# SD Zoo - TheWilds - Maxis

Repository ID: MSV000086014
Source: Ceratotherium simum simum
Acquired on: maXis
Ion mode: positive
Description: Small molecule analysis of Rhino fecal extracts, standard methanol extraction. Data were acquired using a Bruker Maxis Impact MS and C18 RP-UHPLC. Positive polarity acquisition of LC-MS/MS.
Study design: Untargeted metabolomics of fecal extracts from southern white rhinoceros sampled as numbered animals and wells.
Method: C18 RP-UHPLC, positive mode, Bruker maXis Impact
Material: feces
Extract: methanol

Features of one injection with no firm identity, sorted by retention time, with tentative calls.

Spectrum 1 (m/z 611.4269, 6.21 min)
299.196(124); 317.209(999) [C18H30NaO3+];
318.212(179)
Ion formula probably C36H60NaO6+. This scan alone may not settle the call. (p = 0.70)

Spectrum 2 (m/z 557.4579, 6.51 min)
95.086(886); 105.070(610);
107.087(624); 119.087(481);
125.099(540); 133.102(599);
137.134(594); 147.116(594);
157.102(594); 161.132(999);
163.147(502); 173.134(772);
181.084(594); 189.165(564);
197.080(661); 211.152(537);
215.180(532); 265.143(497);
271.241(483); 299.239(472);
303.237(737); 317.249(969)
Ion formula probably C36H61O4+.

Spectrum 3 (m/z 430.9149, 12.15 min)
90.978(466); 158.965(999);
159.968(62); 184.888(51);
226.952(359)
Reads as salt cluster ion (C6H6O12Na7+). (p = 0.84)

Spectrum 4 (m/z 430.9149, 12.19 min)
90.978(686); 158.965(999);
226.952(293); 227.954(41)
Reads as salt cluster ion (C6H6O12Na7+). (p = 0.84)
